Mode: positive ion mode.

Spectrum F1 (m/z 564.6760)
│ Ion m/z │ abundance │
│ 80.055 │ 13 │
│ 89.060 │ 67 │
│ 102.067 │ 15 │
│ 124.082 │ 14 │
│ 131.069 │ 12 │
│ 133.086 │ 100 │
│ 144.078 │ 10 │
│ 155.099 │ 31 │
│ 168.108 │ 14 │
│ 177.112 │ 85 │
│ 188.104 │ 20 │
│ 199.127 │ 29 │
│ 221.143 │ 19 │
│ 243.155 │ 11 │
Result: Fragments with one fitting formula: 133.086 C6H13O3+, 89.060 C4H9O2+. Possible markers: 133.086 (polyethylene glycol unit), 89.060 (polyethylene glycol unit). Observed at 236 s.

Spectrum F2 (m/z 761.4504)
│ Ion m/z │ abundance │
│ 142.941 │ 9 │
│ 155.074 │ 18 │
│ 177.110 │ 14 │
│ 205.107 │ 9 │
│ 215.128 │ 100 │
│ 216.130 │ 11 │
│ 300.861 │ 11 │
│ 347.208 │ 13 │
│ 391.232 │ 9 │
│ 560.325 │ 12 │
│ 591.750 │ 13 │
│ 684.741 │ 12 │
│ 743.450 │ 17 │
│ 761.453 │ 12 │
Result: Ion C35H69O17+, likely [M+H]+ of C35H68O17; structure open. This scan alone may not settle the call. Observed at 245 s.
Peak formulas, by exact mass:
205.107 C9H17O5+
215.128 C11H19O4+
347.208 C17H31O7+
391.232 C19H35O8+
761.453 precursor
Possible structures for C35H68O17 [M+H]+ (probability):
O=C(O)CCCCCCCC(=O)OCCOCCOCCOCCOCCOCCOCCOCCOCCOCCOCCOCCOCCO (in silico): 13%
other: 87%

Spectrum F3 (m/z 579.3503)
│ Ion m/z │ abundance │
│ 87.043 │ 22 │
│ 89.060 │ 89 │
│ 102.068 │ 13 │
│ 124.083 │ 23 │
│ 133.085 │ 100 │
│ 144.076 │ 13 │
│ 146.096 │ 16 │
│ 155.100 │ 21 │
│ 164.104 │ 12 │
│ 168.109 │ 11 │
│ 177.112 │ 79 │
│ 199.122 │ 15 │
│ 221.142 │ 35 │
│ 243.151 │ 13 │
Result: Tentative composition C32H51O9+. This scan alone may not settle the call. Observed at 237 s.
Peak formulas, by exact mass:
87.043 C4H7O2+

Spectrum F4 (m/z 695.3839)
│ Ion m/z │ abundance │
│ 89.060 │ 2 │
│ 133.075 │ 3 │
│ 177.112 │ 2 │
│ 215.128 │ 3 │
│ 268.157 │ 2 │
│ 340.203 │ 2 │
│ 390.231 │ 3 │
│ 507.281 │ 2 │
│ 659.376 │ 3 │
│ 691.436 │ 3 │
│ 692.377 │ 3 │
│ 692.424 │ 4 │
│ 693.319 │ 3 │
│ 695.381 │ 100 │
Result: The ion is C31H60NaO15+. Another ion of the same compound would help confirm this. Observed at 239 s.

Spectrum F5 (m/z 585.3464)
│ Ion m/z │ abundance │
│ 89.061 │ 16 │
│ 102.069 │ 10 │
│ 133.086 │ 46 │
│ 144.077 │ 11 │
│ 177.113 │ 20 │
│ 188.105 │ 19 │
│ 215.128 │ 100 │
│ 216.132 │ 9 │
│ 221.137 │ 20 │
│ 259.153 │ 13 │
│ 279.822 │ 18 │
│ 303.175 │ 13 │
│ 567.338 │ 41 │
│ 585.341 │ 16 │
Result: Ion C27H53O13+, likely [M+H]+ of C27H52O13; structure open. Observed at 236 s.
Peak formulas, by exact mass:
133.086 C6H13O3+
177.113 C8H17O4+
215.128 C11H19O4+
221.137 C10H21O5+
259.153 C13H23O5+
303.175 C22H23O+
567.338 C27H51O12+ loss of H2O
585.341 precursor
Possible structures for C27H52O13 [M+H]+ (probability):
O=C(O)CCCCCCCC(=O)OCCOCCOCCOCCOCCOCCOCCOCCOCCO (in silico): 10%
C#CCOCCOCCOCCOCCOCCOCCOCCOCCOCCOCCOCCOCCO: 6%
other: 84%

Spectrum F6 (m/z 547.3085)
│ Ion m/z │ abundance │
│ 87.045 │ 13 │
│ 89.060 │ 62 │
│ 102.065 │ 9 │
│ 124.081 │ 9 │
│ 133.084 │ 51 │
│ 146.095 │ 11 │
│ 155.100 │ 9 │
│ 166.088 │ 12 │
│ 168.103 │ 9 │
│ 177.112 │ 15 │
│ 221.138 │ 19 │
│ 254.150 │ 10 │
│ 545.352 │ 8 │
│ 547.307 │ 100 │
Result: Tentative composition C27H47O11+. This scan alone may not settle the call. Observed at 247 s.

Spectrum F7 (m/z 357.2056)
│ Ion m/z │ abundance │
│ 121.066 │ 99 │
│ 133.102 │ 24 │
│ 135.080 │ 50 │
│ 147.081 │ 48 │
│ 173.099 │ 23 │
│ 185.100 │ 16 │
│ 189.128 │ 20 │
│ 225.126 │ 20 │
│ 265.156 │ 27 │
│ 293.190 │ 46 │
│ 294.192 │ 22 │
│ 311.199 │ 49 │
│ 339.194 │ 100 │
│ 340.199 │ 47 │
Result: Ion C22H29O4+, likely [M+H]+ of C22H28O4; structure open. Observed at 252 s.

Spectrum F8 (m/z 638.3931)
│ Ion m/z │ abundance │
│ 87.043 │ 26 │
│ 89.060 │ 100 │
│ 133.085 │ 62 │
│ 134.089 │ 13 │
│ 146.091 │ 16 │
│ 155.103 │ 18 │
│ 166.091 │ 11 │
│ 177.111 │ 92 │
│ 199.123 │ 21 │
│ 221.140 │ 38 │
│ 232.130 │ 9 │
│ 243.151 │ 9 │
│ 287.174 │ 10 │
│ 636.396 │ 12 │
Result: Tentative composition C27H60NO15+. This scan alone may not settle the call. Observed at 241 s.
Peak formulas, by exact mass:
87.043 C4H7O2+
89.060 C4H9O2+
133.085 C6H13O3+
177.111 C8H17O4+
221.140 C13H19NO2+•

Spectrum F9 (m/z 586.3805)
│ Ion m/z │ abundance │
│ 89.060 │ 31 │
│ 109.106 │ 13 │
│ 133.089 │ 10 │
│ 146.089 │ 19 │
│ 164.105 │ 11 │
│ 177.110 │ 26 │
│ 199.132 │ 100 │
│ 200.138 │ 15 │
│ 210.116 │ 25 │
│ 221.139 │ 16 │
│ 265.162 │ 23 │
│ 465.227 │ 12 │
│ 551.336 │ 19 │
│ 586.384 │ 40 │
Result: Tentative composition C27H56NO12+. This scan alone may not settle the call. Observed at 250 s.

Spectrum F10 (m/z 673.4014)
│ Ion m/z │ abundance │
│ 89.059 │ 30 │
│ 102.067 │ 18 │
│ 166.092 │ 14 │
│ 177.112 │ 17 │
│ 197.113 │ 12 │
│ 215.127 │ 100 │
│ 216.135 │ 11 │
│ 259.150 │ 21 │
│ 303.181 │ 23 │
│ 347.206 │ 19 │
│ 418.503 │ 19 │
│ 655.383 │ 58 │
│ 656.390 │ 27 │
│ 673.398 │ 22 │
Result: Tentative composition C31H61O15+. This scan alone may not settle the call. Observed at 241 s.
Peak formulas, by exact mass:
89.059 C4H9O2+
177.112 C8H17O4+
215.127 C11H19O4+
303.181 C15H27O6+
347.206 C17H31O7+
673.398 precursor

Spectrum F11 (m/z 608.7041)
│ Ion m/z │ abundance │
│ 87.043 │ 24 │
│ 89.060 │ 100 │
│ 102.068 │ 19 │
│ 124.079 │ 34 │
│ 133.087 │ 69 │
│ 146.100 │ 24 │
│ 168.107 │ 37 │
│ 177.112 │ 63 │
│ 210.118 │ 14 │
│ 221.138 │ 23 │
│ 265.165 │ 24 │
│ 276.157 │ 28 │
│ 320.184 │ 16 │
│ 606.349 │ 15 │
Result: Fragments with one fitting formula: 89.060 C4H9O2+, 87.043 C4H7O2+. Possible markers: 89.060 (polyethylene glycol unit). Observed at 239 s.

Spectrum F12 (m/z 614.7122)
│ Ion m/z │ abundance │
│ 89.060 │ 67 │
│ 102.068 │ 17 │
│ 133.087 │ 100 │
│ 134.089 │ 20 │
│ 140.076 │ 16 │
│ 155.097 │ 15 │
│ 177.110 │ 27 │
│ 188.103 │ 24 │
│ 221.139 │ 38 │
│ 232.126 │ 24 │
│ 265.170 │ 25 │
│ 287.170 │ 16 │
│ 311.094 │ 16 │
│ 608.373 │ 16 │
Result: Fragments with one fitting formula: 89.060 C4H9O2+. Possible markers: 89.060 (polyethylene glycol unit). Observed at 240 s.

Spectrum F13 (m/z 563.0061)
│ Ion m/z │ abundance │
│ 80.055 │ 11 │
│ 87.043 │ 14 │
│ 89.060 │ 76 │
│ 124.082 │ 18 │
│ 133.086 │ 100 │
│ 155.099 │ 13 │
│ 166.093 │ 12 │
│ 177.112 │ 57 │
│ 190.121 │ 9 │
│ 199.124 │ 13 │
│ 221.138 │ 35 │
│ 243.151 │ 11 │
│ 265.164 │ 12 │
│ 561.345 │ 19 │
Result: Fragments with one fitting formula: 133.086 C6H13O3+, 89.060 C4H9O2+, 87.043 C4H7O2+. Possible markers: 133.086 (polyethylene glycol unit), 89.060 (polyethylene glycol unit). Observed at 235 s.

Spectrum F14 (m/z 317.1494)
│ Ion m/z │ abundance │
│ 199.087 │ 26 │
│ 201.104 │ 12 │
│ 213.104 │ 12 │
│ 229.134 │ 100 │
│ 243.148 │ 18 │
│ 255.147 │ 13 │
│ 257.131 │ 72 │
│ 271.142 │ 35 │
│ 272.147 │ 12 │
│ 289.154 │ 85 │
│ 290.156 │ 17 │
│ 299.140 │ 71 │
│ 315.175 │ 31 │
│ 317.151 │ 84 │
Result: Ion C17H21N2O4+, likely [M+H]+ of C17H20N2O4; structure open. This scan alone may not settle the call. Observed at 244 s.
Peak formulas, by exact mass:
199.087 C12H11N2O+ loss of C5H10O3
229.134 C14H17N2O+ loss of C3H4O3
243.148 C15H19N2O+ loss of C2H2O3
255.147 C16H19N2O+ loss of CH2O3
289.154 C16H21N2O3+ loss of CO
299.140 C17H19N2O3+ loss of H2O
317.151 precursor

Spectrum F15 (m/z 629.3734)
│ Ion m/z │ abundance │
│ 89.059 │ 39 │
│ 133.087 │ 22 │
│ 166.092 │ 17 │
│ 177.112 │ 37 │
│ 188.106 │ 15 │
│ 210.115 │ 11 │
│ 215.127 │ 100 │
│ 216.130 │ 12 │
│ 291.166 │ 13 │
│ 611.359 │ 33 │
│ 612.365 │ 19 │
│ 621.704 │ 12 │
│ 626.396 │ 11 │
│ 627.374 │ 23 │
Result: Ion C29H57O14+, likely [M+H]+ of C29H56O14; structure open. Observed at 238 s.
Peak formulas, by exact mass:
89.059 C4H9O2+
177.112 C8H17O4+
215.127 C11H19O4+
611.359 C29H55O13+ loss of H2O
Possible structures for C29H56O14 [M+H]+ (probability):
C#CCOCCOCCOCCOCCOCCOCCOCCOCCOCCOCCOCCOCCOCCO: 38%
other: 62%

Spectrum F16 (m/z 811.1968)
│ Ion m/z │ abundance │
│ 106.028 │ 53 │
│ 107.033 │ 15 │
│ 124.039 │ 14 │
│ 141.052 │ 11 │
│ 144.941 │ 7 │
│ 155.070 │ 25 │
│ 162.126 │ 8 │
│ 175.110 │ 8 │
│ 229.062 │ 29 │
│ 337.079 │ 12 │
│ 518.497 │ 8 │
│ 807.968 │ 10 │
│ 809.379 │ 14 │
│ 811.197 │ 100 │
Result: Ion C42H31N6O12+, likely [M+H]+ of C42H30N6O12; structure open. Observed at 252 s.

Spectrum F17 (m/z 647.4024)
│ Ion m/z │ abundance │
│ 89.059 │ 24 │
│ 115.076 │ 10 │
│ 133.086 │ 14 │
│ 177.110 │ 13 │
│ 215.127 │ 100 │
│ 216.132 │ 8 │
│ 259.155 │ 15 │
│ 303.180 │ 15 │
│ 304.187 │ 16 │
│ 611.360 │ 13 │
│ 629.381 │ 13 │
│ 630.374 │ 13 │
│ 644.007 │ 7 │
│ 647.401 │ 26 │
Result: Neutral losses: NH3 to 630.374. Fragments with one fitting formula: 89.059 C4H9O2+. Possible markers: 89.059 (polyethylene glycol unit). Observed at 239 s.

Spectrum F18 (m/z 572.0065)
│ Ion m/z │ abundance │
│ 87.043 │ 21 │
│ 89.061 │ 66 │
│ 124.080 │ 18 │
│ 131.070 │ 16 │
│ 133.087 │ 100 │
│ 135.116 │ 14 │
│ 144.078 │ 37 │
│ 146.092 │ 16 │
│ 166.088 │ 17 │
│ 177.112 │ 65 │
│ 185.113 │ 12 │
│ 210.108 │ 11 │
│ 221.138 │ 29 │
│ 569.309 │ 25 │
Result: Fragments with one fitting formula: 135.116 C10H15+, 87.043 C4H7O2+. Observed at 237 s.

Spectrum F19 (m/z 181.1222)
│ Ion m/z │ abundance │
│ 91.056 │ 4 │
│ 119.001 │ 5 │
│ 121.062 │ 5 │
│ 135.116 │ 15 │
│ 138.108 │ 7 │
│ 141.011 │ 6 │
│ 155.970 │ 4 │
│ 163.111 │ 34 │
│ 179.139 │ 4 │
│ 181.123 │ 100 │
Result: Tentatively Dihydroactinidiolide, CC1(C)CCCC2(C)OC(=O)C=C12 (C11H16O2, [M+H]+). Observed at 251 s.
Peak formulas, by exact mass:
135.116 C10H15+ loss of CH2O2
163.111 C11H15O+ loss of H2O
181.123 precursor
Possible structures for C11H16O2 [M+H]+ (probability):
Dihydroactinidiolide, CC1(C)CCCC2(C)OC(=O)C=C12: 53%
CC(C)=C1CC(C=O)C(C)C=C1O: 6%
1-methyl-5-propan-2-yl-8-oxabicyclo[3.2.1]oct-3-en-2-one, CC(C)C12C=CC(=O)C(C)(CC1)O2: 4%
other: 37%

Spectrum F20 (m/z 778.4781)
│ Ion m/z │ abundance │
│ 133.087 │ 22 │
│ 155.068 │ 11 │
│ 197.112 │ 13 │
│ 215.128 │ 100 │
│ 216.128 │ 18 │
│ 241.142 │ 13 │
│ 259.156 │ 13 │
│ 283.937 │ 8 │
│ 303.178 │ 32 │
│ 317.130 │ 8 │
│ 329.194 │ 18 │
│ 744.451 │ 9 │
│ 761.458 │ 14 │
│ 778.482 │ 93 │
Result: Ion C35H72NO17+, likely [M+NH4]+ of C35H68O17; structure open. This scan alone may not settle the call. Observed at 245 s.
Peak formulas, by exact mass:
133.087 C6H13O3+
215.128 C11H19O4+
241.142 C13H21O4+
259.156 C16H21NO2+•
283.937 CH2NO16+
303.178 C15H27O6+
329.194 C17H29O6+
778.482 precursor
Possible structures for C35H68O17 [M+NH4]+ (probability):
O=C(O)CCCCCCCC(=O)OCCOCCOCCOCCOCCOCCOCCOCCOCCOCCOCCOCCOCCO (in silico): 16%
other: 84%

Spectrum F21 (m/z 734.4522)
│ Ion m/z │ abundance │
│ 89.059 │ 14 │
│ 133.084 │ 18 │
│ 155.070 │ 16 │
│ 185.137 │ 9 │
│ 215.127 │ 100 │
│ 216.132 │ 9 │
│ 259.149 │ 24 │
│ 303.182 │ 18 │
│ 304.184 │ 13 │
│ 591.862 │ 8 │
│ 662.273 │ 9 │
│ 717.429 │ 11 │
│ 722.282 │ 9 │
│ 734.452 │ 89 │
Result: Ion C33H68NO16+, likely [M+NH4]+ of C33H64O16; structure open. This scan alone may not settle the call. Observed at 244 s.
Peak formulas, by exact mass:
89.059 C4H9O2+
155.070 C8H11O3+
215.127 C11H19O4+
303.182 C18H25NO3+•
717.429 C33H65O16+ loss of NH3
734.452 precursor
Possible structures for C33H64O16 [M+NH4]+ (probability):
O=C(O)CCCCCCCC(=O)OCCOCCOCCOCCOCCOCCOCCOCCOCCOCCOCCOCCO (in silico): 16%
other: 84%

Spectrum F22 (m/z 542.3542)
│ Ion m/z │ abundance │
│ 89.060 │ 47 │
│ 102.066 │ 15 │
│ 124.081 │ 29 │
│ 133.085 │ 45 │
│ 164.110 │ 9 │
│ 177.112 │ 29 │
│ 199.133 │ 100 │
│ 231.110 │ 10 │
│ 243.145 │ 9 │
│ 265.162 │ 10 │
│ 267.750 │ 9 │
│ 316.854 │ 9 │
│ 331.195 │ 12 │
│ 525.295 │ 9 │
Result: Tentative composition C25H52NO11+. This scan alone may not settle the call. Observed at 247 s.
Peak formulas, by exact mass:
89.060 C4H9O2+
133.085 C6H13O3+
177.112 C8H17O4+
199.133 C11H19O3+

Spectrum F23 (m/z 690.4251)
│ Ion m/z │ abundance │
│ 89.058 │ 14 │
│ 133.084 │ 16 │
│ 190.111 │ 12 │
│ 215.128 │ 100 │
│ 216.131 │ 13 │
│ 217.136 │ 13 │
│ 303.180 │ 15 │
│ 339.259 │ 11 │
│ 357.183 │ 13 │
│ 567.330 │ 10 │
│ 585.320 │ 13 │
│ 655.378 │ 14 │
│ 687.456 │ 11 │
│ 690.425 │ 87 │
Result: Ion C31H64NO15+, likely [M+NH4]+ of C31H60O15; structure open. This scan alone may not settle the call. Observed at 242 s.
Peak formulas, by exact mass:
215.128 C11H19O4+
303.180 C15H27O6+
357.183 C25H25O2+
690.425 precursor
Possible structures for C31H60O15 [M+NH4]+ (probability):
O=C(O)CCCCCCCC(=O)OCCOCCOCCOCCOCCOCCOCCOCCOCCOCCOCCO (in silico): 16%
other: 84%

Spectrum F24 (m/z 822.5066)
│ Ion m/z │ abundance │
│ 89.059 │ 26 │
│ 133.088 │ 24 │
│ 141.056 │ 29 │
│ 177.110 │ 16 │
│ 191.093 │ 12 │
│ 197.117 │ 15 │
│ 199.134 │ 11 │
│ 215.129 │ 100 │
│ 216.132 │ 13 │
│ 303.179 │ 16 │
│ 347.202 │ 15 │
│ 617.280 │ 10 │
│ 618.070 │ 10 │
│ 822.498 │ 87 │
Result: Tentative composition C37H76NO18+. This scan alone may not settle the call. Observed at 246 s.
Peak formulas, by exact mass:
89.059 C4H9O2+
191.093 C11H13NO2+•
197.117 C11H17O3+
199.134 C14H17N+•
215.129 C14H17NO+•
303.179 C15H27O6+
347.202 C24H27O2+
822.498 precursor

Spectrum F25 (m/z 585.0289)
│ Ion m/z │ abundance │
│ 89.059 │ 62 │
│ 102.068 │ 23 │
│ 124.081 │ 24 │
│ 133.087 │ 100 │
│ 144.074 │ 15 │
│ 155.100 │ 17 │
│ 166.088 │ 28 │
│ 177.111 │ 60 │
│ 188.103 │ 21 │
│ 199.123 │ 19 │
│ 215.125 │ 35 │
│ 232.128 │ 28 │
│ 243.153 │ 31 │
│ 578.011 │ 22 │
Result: Fragments with one fitting formula: 133.087 C6H13O3+, 89.059 C4H9O2+. Possible markers: 133.087 (polyethylene glycol unit), 89.059 (polyethylene glycol unit). Observed at 238 s.

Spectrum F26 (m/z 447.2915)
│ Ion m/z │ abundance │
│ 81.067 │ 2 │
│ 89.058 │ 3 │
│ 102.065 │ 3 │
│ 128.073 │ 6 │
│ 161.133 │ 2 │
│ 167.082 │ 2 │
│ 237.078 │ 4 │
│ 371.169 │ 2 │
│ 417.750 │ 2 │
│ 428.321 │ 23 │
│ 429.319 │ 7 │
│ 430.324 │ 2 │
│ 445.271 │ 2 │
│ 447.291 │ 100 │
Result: Tentative composition C21H44NaO8+. Another ion of the same compound would help confirm this. Observed at 246 s.

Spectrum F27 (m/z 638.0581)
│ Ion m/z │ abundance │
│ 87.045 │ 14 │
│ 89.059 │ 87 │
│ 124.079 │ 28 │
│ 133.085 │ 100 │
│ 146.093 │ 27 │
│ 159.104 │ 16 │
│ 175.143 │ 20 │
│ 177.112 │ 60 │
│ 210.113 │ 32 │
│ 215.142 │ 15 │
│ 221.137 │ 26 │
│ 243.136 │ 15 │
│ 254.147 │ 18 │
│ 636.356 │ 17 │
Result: Fragments with one fitting formula: 89.059 C4H9O2+, 87.045 C4H7O2+. Possible markers: 89.059 (polyethylene glycol unit). Observed at 242 s.

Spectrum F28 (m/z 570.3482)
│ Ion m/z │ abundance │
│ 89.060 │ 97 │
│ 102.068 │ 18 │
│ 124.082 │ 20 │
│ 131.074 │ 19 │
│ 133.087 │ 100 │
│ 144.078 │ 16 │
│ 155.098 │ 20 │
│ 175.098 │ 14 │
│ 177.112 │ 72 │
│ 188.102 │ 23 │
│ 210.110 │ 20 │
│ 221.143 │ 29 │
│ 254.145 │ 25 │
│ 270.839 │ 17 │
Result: Fragments with one fitting formula: 133.087 C6H13O3+, 89.060 C4H9O2+. Possible markers: 133.087 (polyethylene glycol unit), 89.060 (polyethylene glycol unit). Observed at 236 s.

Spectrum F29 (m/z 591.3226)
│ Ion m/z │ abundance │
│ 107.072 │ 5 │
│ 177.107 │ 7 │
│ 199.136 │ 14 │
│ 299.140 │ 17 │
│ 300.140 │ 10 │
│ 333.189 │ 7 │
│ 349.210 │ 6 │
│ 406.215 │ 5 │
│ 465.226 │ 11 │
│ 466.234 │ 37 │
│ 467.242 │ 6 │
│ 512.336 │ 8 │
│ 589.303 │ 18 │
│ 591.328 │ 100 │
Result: Unknown. Observed at 252 s.

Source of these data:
Source: Homo sapiens
Acquired on: maXis impact HD
Material: stool (fecal swab)
Extract: 90% ethanol-water
Method: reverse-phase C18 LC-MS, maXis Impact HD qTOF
Project: American Gut Phase 1 - Metabolomics
